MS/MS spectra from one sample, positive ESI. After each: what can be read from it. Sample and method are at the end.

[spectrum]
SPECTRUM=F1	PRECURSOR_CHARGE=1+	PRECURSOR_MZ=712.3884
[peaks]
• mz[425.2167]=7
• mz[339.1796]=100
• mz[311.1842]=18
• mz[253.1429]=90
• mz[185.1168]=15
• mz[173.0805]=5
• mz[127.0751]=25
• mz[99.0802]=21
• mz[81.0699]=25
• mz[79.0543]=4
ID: Formula candidates: C36H58NO13+ (score 0.64, explains 100%). If right, neutral C36H54O13, [M+NH4]+. Under C36H58NO13+: fragments: 425.2167 C22H33O8+, 339.1796 C18H27O6+, 311.1842 C17H27O5+, 253.1429 C14H21O4+, 185.1168 C10H17O3+, 173.0805 C8H13O4+, 127.0751 C7H11O2+, 99.0802 C6H11O+, 81.0699 C6H9+. tR 6.2 min.

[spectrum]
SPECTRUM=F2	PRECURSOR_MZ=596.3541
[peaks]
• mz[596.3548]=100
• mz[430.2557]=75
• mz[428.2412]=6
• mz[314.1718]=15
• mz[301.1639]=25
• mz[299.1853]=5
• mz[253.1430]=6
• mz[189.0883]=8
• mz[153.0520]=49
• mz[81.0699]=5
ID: C33H51NNaO7+; most likely C33H51NO7 as [M+Na]+. No structure assigned. This ion alone may not settle the call. Estimated probability 0.73. tR 6.3 min.
Assigned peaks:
- 596.3548 C33H51NNaO7+ (precursor)
- 430.2557 C23H37NNaO5+ (C10H14O2 lost)
- 314.1718 C17H25NNaO3+
- 301.1639 C15H25O6+
- 299.1853 C16H27O5+
- 253.1430 C14H21O4+
- 189.0883 C10H14NaO2+
- 153.0520 C6H10NaO3+
- 81.0699 C6H9+

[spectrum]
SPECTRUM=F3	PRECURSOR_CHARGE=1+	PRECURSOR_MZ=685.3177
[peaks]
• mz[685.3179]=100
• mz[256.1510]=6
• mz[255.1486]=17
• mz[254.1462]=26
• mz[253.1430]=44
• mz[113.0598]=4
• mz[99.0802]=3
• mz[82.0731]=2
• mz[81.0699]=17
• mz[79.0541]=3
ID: Low-mass fragments fit 113.0598 C6H9O2+, 99.0802 C6H11O+, 81.0699 C6H9+, 79.0541 C6H7+. tR 6.5 min.

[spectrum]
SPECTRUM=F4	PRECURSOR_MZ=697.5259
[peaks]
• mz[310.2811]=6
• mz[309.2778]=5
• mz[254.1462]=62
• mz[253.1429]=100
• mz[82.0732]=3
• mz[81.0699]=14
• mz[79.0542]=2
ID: Best ion formula, uncertain: C36H74NO11+. The selected precursor is its M+1 isotope peak. Estimated probability 0.71. tR 6.7 min.

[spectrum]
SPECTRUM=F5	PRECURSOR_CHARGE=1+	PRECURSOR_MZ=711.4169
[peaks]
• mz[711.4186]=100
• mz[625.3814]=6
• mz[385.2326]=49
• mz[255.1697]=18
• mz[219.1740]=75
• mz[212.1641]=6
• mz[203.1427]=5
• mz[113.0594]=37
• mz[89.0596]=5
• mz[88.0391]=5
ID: Low-mass fragments fit 113.0594 C6H9O2+, 89.0596 C4H9O2+, 88.0391 C3H6NO2+. tR 6.5 min.

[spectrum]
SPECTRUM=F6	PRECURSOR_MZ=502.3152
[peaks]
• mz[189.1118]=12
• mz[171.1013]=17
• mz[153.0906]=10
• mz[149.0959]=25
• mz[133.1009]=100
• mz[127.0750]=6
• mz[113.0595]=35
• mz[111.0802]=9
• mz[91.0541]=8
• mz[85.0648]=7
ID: Likely CCCc1ccc(C2OC(C(O)CO)C3OC(c4ccc(CCC)cc4)OC(CCC)C3O2)cc1 (C29H40O6, [M+NH4]+). Estimated probability 0.78. tR 6.0 min.
Assigned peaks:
- 189.1118 C9H17O4+
- 171.1013 C9H15O3+
- 153.0906 C9H13O2+
- 149.0959 C10H13O+
- 133.1009 C10H13+
- 127.0750 C7H11O2+
- 113.0595 C6H9O2+
- 111.0802 C7H11O+
- 91.0541 C7H7+ benzyl/tropylium
- 85.0648 C5H9O+
Possible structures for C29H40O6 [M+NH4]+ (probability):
- CCCc1ccc(C2OC(C(O)CO)C3OC(c4ccc(CCC)cc4)OC(CCC)C3O2)cc1 0.78
- other 0.22

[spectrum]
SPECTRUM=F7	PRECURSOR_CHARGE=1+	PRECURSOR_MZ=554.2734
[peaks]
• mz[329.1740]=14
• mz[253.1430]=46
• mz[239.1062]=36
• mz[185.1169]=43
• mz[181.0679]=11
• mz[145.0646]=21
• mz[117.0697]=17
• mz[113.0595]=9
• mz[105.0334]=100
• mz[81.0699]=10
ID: Best ion formula, uncertain: C31H40NO8+. Estimated probability 0.51. tR 6.2 min.
Assigned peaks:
- 329.1740 C20H25O4+
- 253.1430 C14H21O4+
- 239.1062 C16H15O2+
- 185.1169 C10H17O3+
- 145.0646 C10H9O+
- 117.0697 C9H9+
- 113.0595 C6H9O2+
- 105.0334 C7H5O+
- 81.0699 C6H9+

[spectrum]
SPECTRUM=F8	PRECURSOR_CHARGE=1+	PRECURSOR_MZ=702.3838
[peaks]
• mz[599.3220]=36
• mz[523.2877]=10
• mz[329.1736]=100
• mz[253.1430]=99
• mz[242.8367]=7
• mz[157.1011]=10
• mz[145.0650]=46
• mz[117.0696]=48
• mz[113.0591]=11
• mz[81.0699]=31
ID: Formula candidates: C38H56NO11+ (score 0.48, explains 82%). Low-mass fragments fit 157.1011 C12H13+, 117.0696 C9H9+, 81.0699 C6H9+. tR 6.9 min.

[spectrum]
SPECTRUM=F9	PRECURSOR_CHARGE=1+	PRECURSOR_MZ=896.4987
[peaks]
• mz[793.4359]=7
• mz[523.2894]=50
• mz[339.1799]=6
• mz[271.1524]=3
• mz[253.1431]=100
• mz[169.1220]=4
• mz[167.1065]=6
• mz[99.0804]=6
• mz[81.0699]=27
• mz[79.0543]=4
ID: Low-mass fragments fit 99.0804 C6H11O+, 81.0699 C6H9+. tR 7.2 min.

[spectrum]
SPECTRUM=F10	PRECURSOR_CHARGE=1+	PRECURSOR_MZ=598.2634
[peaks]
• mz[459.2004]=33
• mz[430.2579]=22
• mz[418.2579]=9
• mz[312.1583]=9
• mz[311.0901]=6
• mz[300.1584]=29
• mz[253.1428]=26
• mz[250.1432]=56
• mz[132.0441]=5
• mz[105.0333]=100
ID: Formula candidates: C32H40NO10+ (score 0.57, explains 100%). Under C32H40NO10+: assigned ions: 459.2004 C25H31O8+, 430.2579 C25H36NO5+, 418.2579 C24H36NO5+, 312.1583 C19H22NO3+, 311.0901 C18H15O5+, 300.1584 C18H22NO3+, 253.1428 C14H21O4+, 250.1432 C14H20NO3+, 105.0333 C7H5O+. tR 6.3 min.

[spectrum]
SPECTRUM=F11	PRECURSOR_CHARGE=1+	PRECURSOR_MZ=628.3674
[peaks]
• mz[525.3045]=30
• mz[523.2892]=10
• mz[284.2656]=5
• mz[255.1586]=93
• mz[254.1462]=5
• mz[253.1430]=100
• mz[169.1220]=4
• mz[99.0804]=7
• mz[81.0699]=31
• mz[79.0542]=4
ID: Formula candidates: C32H54NO11+ (score 0.76, explains 89%). If right, neutral C32H50O11, [M+NH4]+. Under C32H54NO11+: fragments: 525.3045 C28H45O9+, 523.2892 C28H43O9+, 255.1586 C14H23O4+, 253.1430 C14H21O4+, 169.1220 C10H17O2+, 99.0804 C6H11O+, 81.0699 C6H9+, 79.0542 C6H7+. tR 6.6 min.

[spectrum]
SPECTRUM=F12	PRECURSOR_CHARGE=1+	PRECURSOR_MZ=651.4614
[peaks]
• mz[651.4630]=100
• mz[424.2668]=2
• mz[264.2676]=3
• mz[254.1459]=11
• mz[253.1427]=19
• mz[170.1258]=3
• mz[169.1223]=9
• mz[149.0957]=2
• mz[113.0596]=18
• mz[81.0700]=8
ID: Low-mass fragments fit 169.1223 C10H17O2+, 113.0596 C6H9O2+, 81.0700 C6H9+. tR 6.9 min.

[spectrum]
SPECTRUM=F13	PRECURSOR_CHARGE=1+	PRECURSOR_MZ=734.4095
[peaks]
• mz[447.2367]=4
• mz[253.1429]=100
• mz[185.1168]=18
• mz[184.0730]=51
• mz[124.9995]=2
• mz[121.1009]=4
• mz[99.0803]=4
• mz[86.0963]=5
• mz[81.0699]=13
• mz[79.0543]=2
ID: Formula candidates: C39H60NO12+ (score 0.53, explains 96%). Under C39H60NO12+: fragment formulas: 253.1429 C14H21O4+, 185.1168 C10H17O3+, 121.1009 C9H13+, 81.0699 C6H9+. tR 6.8 min.

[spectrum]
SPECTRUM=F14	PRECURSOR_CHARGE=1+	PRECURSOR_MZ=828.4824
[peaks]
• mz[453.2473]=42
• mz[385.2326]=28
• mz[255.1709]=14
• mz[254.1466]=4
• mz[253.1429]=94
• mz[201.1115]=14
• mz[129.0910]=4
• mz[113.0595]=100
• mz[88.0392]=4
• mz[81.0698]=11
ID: Low-mass fragments fit 113.0595 C6H9O2+, 81.0698 C6H9+. tR 6.2 min.

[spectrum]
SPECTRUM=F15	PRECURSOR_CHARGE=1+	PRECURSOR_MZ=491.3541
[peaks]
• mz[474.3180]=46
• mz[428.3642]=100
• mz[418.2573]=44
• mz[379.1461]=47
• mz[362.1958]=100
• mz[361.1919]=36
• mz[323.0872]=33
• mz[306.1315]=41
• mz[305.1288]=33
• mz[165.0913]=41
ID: Low-mass fragments fit 165.0913 C10H13O2+. tR 7.3 min.

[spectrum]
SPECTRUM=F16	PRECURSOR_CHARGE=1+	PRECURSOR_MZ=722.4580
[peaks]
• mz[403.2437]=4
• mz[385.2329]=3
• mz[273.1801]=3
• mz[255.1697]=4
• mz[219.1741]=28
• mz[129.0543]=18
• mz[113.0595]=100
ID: Low-mass fragments fit 129.0543 C6H9O3+, 113.0595 C6H9O2+. tR 6.2 min.

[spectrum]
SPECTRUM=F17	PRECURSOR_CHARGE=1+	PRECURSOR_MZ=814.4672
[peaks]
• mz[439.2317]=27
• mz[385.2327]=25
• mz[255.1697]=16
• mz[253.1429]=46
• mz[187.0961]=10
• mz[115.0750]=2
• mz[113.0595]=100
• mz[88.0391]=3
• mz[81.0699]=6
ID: Low-mass fragments fit 113.0595 C6H9O2+, 81.0699 C6H9+. tR 6.1 min.

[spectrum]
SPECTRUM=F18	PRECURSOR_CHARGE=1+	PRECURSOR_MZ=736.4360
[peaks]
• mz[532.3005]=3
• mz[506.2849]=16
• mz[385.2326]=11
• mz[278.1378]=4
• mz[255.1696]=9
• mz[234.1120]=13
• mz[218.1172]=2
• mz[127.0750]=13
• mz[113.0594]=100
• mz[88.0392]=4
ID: Low-mass fragments fit 127.0750 C7H11O2+, 113.0594 C6H9O2+. tR 6.0 min.

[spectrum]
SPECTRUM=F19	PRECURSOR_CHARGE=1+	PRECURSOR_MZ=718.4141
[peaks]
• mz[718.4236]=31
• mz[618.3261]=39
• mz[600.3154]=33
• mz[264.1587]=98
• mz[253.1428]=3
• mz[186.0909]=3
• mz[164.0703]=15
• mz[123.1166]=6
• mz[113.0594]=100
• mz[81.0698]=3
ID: Formula candidates: C39H60NO11+ (score 0.59, explains 98%). Under C39H60NO11+: fragments: 618.3261 C33H48NO10+, 600.3154 C33H46NO9+, 264.1587 C15H22NO3+, 164.0703 C9H10NO2+, 123.1166 C9H15+, 113.0594 C6H9O2+. tR 6.6 min.

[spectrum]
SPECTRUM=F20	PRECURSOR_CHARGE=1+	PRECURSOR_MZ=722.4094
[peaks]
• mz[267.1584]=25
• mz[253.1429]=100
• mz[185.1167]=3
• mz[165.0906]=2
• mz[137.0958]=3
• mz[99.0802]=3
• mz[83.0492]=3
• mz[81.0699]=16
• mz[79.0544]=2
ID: Formula candidates: C38H60NO12+ (score 0.58, explains 100%). Under C38H60NO12+: main product ions: 267.1584 C15H23O4+, 253.1429 C14H21O4+, 81.0699 C6H9+. tR 6.8 min.

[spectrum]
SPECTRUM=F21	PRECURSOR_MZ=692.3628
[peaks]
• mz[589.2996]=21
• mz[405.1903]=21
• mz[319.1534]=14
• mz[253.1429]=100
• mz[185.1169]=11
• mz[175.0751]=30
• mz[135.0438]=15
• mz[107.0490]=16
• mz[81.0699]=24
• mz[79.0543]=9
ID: Formula candidates: C36H54NO12+ (score 0.51, explains 100%). If right, neutral C36H50O12, [M+NH4]+. Under C36H54NO12+: main product ions: 589.2996 C32H45O10+, 405.1903 C22H29O7+, 319.1534 C18H23O5+, 253.1429 C14H21O4+, 185.1169 C10H17O3+, 175.0751 C11H11O2+, 135.0438 C8H7O2+, 107.0490 C7H7O+, 81.0699 C6H9+, 79.0543 C6H7+. tR 6.6 min.

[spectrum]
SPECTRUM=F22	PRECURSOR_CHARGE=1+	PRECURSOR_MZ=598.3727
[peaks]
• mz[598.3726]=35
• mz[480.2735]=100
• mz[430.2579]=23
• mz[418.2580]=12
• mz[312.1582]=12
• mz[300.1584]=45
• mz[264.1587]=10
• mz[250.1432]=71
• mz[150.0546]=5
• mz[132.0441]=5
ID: Best ion formula, uncertain: C35H52NO7+. Estimated probability 0.65. tR 6.4 min.
Assigned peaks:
- 598.3726 C35H52NO7+ (precursor)
- 480.2735 C29H38NO5+ (C6H14O2 lost)
- 430.2579 C25H36NO5+ (C10H16O2 lost)
- 418.2580 C24H36NO5+ (C11H16O2 lost)
- 312.1582 C19H22NO3+
- 300.1584 C18H22NO3+
- 264.1587 C15H22NO3+
- 250.1432 C14H20NO3+
- 150.0546 C8H8NO2+
- 132.0441 C8H6NO+

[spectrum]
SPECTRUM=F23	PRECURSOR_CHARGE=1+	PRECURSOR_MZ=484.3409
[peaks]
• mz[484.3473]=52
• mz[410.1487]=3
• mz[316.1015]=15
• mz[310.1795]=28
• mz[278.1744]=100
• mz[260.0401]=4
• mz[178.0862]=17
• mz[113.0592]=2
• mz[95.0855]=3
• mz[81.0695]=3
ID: Formula candidates: C30H46NO4+ (score 0.72, explains 60%). If right, neutral C30H45NO4, [M+H]+. Under C30H46NO4+: main product ions: 310.1795 C20H24NO2+, 278.1744 C16H24NO3+, 178.0862 C10H12NO2+. tR 7.0 min.

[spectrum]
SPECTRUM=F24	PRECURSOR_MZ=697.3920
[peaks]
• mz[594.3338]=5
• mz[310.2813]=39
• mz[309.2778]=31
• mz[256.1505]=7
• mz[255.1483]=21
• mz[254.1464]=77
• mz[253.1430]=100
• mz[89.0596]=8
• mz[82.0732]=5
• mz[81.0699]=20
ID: Low-mass fragments fit 89.0596 C4H9O2+, 81.0699 C6H9+. tR 6.7 min.

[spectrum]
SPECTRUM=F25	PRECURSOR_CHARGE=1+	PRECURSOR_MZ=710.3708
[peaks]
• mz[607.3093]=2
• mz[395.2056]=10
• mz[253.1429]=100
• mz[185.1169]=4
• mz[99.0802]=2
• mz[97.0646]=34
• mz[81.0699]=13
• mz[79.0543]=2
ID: Formula candidates: C34H57NNaO13+ (score 0.22, explains 100%); C36H56NO13+ (score 0.16, explains 100%). Low-mass fragments fit 97.0646 C6H9O+, 81.0699 C6H9+. tR 6.4 min.

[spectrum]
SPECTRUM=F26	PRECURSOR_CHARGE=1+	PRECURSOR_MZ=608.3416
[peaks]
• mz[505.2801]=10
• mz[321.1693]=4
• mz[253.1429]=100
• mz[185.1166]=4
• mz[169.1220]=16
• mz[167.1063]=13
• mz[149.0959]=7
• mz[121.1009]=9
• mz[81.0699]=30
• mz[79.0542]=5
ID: Formula candidates: C32H50NO10+ (score 0.69, explains 97%). If right, neutral C32H46O10, [M+NH4]+. Under C32H50NO10+: main product ions: 505.2801 C28H41O8+, 253.1429 C14H21O4+, 185.1166 C10H17O3+, 169.1220 C10H17O2+, 167.1063 C10H15O2+, 149.0959 C10H13O+, 121.1009 C9H13+, 81.0699 C6H9+, 79.0542 C6H7+. tR 6.6 min.

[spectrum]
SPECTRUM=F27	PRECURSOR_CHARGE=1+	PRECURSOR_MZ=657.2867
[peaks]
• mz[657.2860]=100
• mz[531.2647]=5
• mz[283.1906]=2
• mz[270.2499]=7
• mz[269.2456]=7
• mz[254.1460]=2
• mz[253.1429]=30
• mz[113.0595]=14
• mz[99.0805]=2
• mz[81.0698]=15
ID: Low-mass fragments fit 113.0595 C6H9O2+, 99.0805 C6H11O+, 81.0698 C6H9+. tR 6.2 min.

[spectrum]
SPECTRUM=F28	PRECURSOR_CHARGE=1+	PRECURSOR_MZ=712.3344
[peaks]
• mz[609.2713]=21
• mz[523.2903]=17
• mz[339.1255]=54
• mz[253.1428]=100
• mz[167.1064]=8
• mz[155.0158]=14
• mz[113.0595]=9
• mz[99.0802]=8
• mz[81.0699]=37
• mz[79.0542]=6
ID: Formula candidates: C35H54NO12S+ (score 0.21, explains 95%). Low-mass fragments fit 113.0595 C6H9O2+, 99.0802 C6H11O+, 81.0699 C6H9+, 79.0542 C6H7+. tR 6.5 min.

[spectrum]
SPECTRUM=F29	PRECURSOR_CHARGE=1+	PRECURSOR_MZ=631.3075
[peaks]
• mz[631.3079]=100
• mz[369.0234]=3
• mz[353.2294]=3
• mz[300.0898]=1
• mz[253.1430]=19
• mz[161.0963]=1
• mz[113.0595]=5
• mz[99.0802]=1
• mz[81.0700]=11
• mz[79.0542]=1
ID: Formula candidates: C32H48NaO11+ (score 0.41, explains 87%). Low-mass fragments fit 113.0595 C6H9O2+, 99.0802 C6H11O+, 81.0700 C6H9+, 79.0542 C6H7+. tR 6.6 min.

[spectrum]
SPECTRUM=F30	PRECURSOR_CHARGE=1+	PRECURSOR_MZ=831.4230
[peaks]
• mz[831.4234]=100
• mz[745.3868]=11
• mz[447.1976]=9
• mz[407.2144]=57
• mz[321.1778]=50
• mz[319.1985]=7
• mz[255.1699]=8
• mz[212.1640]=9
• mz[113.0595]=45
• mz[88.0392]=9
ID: Low-mass fragments fit 113.0595 C6H9O2+, 88.0392 C3H6NO2+. tR 6.2 min.

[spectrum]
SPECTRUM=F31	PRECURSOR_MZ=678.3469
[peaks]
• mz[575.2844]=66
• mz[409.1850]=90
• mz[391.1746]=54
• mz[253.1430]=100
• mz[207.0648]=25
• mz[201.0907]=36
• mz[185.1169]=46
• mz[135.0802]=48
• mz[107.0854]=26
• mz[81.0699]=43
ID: Formula candidates: C35H52NO12+ (score 0.76, explains 100%). If right, neutral C35H48O12, [M+NH4]+. Under C35H52NO12+: main product ions: 575.2844 C31H43O10+, 409.1850 C21H29O8+, 391.1746 C21H27O7+, 253.1430 C14H21O4+, 207.0648 C11H11O4+, 201.0907 C13H13O2+, 185.1169 C10H17O3+, 135.0802 C9H11O+, 107.0854 C8H11+, 81.0699 C6H9+. tR 6.3 min.

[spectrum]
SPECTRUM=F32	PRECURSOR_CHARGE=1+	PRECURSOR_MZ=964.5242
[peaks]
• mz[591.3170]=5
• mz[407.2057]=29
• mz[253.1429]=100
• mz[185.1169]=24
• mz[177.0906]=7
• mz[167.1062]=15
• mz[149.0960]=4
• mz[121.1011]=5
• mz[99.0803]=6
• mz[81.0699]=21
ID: Low-mass fragments fit 121.1011 C9H13+, 99.0803 C6H11O+, 81.0699 C6H9+. tR 6.9 min.

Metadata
Sample origin: Homo sapiens
Acquired on: Q Exactive
Preparation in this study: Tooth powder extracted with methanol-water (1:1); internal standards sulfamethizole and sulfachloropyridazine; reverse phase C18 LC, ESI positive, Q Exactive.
This injection: extract: methanol-water (1:1); method: C18 reverse phase, ESI positive, Q Exactive; material: tooth powder; clinical group: no disease reported
Study: phase2 1000 teeth
